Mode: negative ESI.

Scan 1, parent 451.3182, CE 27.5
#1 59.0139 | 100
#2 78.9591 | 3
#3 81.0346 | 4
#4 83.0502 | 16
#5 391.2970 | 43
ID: Candidate ion formulas, none certain: C23H48O6P- (score 0.62, explains 100%); C25H43N2O5- (score 0.34, explains 93%). If right, neutral C23H49O6P, [M-H]-. Assuming C23H48O6P-: assigned ions: 391.2970 C21H44O4P-, 83.0502 C5H7O-, 59.0139 C2H3O2-. Mass differences fit C2H4O2 to 391.2970.

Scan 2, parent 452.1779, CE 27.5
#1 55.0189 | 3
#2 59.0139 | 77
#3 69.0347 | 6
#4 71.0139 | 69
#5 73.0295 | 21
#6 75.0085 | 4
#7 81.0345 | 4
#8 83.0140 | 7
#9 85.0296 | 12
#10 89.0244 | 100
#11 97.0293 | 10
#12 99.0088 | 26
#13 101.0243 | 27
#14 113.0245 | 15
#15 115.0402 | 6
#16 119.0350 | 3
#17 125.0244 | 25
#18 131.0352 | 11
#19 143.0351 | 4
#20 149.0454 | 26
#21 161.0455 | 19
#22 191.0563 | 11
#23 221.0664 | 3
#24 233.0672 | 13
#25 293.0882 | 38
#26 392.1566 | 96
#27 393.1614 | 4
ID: Likely CC(C)C(C#N)OC1OC(COC2OCC(O)(CO)C2O)C(O)C(O)C1O or a close isomer (C16H27NO10, [M+CH3COO]-).
Peak formulas, by exact mass: 59.0139 = C2H3O2-; 69.0347 = C4H5O-; 71.0139 = C3H3O2-; 73.0295 = C3H5O2-; 83.0140 = C4H3O2-; 85.0296 = C4H5O2-; 89.0244 = C3H5O3-; 97.0293 = C5H5O2-; 99.0088 = C4H3O3-; 101.0243 = C4H5O3-; 113.0245 = C5H5O3-; 115.0402 = C5H7O3-; 125.0244 = C6H5O3-; 131.0352 = C5H7O4-; 149.0454 = C5H9O5-; 161.0455 = C6H9O5-; 191.0563 = C7H11O6-; 233.0672 = C9H13O7-; 293.0882 = C11H17O9-; 392.1566 = C16H26NO10- loss of C2H4O2
Chance of each structure for C16H27NO10 [M+CH3COO]-: CC(C)C(C#N)OC1OC(COC2OCC(O)(CO)C2O)C(O)C(O)C1O 0.15; CCC(C)(C#N)OC1OC(COC2OCC(O)(CO)C2O)C(O)C(O)C1O 0.03; not listed 0.82

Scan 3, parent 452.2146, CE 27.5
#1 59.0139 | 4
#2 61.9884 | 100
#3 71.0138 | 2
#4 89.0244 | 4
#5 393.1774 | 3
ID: Candidate ion formulas, none certain: C19H34NO11- (score 0.47, explains 100%).

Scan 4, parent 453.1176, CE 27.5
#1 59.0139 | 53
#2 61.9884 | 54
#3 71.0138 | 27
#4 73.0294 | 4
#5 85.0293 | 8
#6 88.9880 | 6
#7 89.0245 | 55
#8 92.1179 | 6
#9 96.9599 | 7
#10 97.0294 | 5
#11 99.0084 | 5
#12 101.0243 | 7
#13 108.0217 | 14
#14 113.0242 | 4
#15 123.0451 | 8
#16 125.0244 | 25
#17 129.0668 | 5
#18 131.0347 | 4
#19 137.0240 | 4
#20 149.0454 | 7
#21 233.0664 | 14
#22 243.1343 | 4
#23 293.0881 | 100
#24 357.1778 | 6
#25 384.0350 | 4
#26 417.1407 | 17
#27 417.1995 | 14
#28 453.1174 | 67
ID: Candidate ion formulas, none certain: C19H22ClN4O7- (score 0.17, explains 87%). Mass differences fit HCl to 417.1407. Fragments with one fitting formula: 149.0454 C5H9O5-, 125.0244 C6H5O3-, 123.0451 C7H7O2-, 101.0243 C4H5O3-, 99.0084 C4H3O3-, 97.0294 C5H5O2-, 89.0245 C3H5O3-, 85.0293 C4H5O2-, 71.0138 C3H3O2-, 59.0139 C2H3O2-. Often a marker: 89.0245 (lactate); isomers are possible.

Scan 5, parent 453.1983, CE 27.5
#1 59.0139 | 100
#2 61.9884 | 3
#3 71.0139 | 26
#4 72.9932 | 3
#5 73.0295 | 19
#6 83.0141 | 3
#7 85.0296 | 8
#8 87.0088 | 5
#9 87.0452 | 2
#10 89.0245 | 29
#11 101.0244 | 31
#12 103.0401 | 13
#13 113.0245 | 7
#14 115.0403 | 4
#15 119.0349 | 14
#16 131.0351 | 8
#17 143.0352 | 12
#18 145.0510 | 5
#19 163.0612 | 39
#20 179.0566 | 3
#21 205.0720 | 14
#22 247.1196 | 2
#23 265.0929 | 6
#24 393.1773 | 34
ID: Likely formula C17H30O10 ([M+CH3COO]-, ion C19H33O12-).
Peak formulas, by exact mass: 59.0139 = C2H3O2-; 71.0139 = C3H3O2-; 73.0295 = C3H5O2-; 85.0296 = C4H5O2-; 87.0088 = C3H3O3-; 89.0245 = C3H5O3-; 101.0244 = C4H5O3-; 103.0401 = C4H7O3-; 113.0245 = C5H5O3-; 115.0403 = C5H7O3-; 119.0349 = C4H7O4-; 131.0351 = C5H7O4-; 143.0352 = C6H7O4-; 145.0510 = C6H9O4-; 163.0612 = C6H11O5-; 205.0720 = C8H13O6-; 265.0929 = C10H17O8-; 393.1773 = C17H29O10- loss of C2H4O2
Chance of each structure for C17H30O10 [M+CH3COO]-: C=C(C)CCOC1OC(COC2OC(C)C(O)C(O)C2O)C(O)C(O)C1O (in silico) 0.11; C=CC(C)(C)OC1OC(COC2OC(C)C(O)C(O)C2O)C(O)C(O)C1O 0.08; not listed 0.81

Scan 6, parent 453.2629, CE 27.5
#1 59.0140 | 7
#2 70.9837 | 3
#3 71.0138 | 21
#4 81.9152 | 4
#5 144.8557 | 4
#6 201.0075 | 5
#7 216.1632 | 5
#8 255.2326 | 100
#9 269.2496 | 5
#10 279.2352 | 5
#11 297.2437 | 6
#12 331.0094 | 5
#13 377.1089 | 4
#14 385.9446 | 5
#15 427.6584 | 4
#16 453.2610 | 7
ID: Candidate ion formulas, none certain: C22H38N4O4P- (score 0.08, explains 56%). Fragments with one fitting formula: 71.0138 C3H3O2-, 59.0140 C2H3O2-.

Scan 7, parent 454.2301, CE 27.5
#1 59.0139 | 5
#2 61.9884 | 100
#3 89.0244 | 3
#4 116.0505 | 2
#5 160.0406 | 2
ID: Unassigned.

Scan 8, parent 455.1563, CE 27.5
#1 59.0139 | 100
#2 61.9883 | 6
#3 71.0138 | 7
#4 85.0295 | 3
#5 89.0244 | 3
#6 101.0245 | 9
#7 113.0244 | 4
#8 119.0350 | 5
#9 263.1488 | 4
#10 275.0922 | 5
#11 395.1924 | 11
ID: Candidate ion formulas, none certain: C22H23N4O7- (score 0.34, explains 92%). Fragments with one fitting formula: 119.0350 C4H7O4-, 101.0245 C4H5O3-, 71.0138 C3H3O2-, 59.0139 C2H3O2-.

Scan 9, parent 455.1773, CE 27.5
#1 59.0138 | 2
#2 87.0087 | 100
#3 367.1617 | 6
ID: Tentative composition C18H31O13-.
Peak formulas, by exact mass: 87.0087 = C3H3O3-; 367.1617 = C15H27O10- loss of C3H4O3
Chance of each structure: CCOC1OC(COC2(C(=O)O)CC(O)C(C)C(C(O)C(O)CO)O2)C(O)C(O)C1O as [M-H]- 0.20; C=C(C)CCOC1OC(CO)C(O)C(O)C1OC1OC(CO)C(O)C(O)C1O as [M+HCOO]- 0.05; CC(C)C(C)C(=O)OC1OC(CO)C(O)C(OC2OC(CO)C(O)C2O)C1O as [M+HCOO]- 0.05; CC(O)C(O)C(OC1OC(C)C(O)C(O)C1OC1OC(C)C(O)C(O)C1O)C(O)C=O as [M-H]- 0.03; not listed 0.67

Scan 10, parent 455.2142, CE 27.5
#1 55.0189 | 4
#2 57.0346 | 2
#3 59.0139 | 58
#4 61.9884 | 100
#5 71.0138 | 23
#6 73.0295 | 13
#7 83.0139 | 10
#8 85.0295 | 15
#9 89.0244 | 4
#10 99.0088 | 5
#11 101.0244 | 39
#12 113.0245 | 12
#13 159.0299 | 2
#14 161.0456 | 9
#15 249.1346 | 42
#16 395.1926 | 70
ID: Composition C19H35O12-; not identified further.
Peak formulas, by exact mass: 55.0189 = C3H3O-; 59.0139 = C2H3O2-; 71.0138 = C3H3O2-; 73.0295 = C3H5O2-; 83.0139 = C4H3O2-; 85.0295 = C4H5O2-; 89.0244 = C3H5O3-; 99.0088 = C4H3O3-; 101.0244 = C4H5O3-; 113.0245 = C5H5O3-; 161.0456 = C6H9O5-; 249.1346 = C11H21O6-; 395.1926 = C17H31O10- loss of C2H4O2

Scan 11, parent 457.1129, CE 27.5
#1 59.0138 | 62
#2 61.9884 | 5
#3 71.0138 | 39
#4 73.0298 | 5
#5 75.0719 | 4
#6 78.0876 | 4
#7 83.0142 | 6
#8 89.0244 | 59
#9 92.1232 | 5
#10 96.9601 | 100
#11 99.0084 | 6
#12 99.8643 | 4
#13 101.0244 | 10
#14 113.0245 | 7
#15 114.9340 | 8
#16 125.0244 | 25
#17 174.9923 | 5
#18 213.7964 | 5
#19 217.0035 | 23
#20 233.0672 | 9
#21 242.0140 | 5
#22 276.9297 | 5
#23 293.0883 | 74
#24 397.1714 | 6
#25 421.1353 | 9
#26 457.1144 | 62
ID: Candidate ion formulas, none certain: C15H25N2O12S- (score 0.43, explains 76%). Fragments with one fitting formula: 125.0244 C6H5O3-, 113.0245 C5H5O3-, 101.0244 C4H5O3-, 99.0084 C4H3O3-, 89.0244 C3H5O3-, 83.0142 C4H3O2-, 71.0138 C3H3O2-, 59.0138 C2H3O2-. Often a marker: 89.0244 (lactate); isomers are possible.

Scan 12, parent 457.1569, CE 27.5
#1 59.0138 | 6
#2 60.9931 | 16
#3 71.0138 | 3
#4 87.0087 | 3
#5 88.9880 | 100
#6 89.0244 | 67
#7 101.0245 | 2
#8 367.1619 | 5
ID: Candidate ion formulas, none certain: C28H26O4P- (score 0.88, explains 93%). If right, neutral C28H27O4P, [M-H]-. Fragments with one fitting formula: 89.0244 C3H5O3-, 59.0138 C2H3O2-. Often a marker: 89.0244 (lactate); isomers are possible.

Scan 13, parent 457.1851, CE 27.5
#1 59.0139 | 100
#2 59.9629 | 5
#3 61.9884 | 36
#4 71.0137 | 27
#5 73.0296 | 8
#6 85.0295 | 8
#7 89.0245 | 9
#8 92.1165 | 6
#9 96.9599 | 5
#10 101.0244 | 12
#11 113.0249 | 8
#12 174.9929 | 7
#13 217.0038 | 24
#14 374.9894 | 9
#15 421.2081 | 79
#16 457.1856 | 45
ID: Mass differences fit HCl to 421.2081. Fragments with one fitting formula: 101.0244 C4H5O3-, 89.0245 C3H5O3-, 85.0295 C4H5O2-, 73.0296 C3H5O2-, 71.0137 C3H3O2-, 59.0139 C2H3O2-.

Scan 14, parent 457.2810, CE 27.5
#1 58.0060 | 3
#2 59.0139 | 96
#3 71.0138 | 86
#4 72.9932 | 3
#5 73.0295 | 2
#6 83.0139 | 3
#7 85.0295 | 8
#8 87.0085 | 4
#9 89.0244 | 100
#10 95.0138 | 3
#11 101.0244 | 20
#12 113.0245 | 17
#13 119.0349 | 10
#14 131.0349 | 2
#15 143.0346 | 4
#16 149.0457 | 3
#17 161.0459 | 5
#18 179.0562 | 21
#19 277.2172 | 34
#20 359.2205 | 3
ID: Tentative composition C24H41O8-.
Peak formulas, by exact mass: 59.0139 = C2H3O2-; 71.0138 = C3H3O2-; 85.0295 = C4H5O2-; 87.0085 = C3H3O3-; 89.0244 = C3H5O3-; 101.0244 = C4H5O3-; 113.0245 = C5H5O3-; 119.0349 = C4H7O4-; 161.0459 = C6H9O5-; 179.0562 = C6H11O6-; 277.2172 = C18H29O2-

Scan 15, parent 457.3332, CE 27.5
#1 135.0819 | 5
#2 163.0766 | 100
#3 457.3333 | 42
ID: Candidate ion formulas, none certain: C29H45O4- (score 0.36, explains 88%).

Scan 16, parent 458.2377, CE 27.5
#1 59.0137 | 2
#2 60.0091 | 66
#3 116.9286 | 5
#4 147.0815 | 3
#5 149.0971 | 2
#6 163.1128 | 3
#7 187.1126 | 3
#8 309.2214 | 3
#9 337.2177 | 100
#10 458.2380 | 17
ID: Candidate ion formulas, none certain: C26H36NO4S- (score 0.40, explains 90%).

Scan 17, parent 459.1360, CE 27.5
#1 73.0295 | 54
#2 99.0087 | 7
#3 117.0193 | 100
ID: Tentative composition C16H27O15-.
Peak formulas, by exact mass: 73.0295 = C3H5O2-; 99.0087 = C4H3O3-; 117.0193 = C4H5O4-

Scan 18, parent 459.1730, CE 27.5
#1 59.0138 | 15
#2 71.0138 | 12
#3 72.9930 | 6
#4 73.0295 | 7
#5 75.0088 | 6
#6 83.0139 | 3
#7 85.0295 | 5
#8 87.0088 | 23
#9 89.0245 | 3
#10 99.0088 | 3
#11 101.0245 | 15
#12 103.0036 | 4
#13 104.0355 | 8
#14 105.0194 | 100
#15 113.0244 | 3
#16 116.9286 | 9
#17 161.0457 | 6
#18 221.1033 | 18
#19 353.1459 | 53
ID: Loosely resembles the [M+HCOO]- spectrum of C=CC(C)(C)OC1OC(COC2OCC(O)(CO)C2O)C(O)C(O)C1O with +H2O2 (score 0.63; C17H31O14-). Candidate ion formulas, none certain: C18H27N4O10- (score 0.61, explains 93%); C17H31O14- (score 0.33, explains 89%). If right, neutral C18H28N4O10, [M-H]-. Assuming C18H27N4O10-: main product ions: 105.0194 C3H5O4-, 104.0355 C3H6NO3-, 101.0245 C4H5O3-, 87.0088 C3H3O3-, 85.0295 C4H5O2-, 75.0088 C2H3O3-, 73.0295 C3H5O2-, 72.9930 C2HO3-, 71.0138 C3H3O2-, 59.0138 C2H3O2-.

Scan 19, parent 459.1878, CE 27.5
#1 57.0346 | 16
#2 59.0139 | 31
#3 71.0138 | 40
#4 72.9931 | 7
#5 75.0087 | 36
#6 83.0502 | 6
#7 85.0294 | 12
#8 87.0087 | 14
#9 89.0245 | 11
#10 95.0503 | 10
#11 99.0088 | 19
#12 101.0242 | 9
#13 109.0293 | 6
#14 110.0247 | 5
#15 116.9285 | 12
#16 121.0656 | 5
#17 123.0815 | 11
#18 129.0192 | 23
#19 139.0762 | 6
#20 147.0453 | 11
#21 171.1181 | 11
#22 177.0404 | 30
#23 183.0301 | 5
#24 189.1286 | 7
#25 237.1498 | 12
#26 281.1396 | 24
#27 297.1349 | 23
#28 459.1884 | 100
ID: Candidate ion formulas, none certain: C21H31O11- (score 0.68, explains 96%). If right, neutral C21H32O11, [M-H]-. Assuming C21H31O11-: assigned ions: 297.1349 C15H21O6-, 281.1396 C15H21O5-, 237.1498 C14H21O3-, 189.1286 C13H17O-, 183.0301 C8H7O5-, 177.0404 C6H9O6-, 171.1181 C13H15-, 147.0453 C9H7O2-, 139.0762 C8H11O2-, 129.0192 C5H5O4-, 123.0815 C8H11O-, 121.0656 C8H9O-, 109.0293 C6H5O2-, 101.0242 C4H5O3-, 99.0088 C4H3O3-, 95.0503 C6H7O-, 89.0245 C3H5O3-, 87.0087 C3H3O3-, 85.0294 C4H5O2-, 83.0502 C5H7O-, 75.0087 C2H3O3-, 72.9931 C2HO3-, 71.0138 C3H3O2-, 59.0139 C2H3O2-, 57.0346 C3H5O-. Mass differences fit C6H10O5 to 297.1349.

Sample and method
Species named by the depositors: Manihot esculenta
Instrument: Q Exactive
Study: Reference metabolome of Manihot esculenta, several tissues, redundant spectra removed
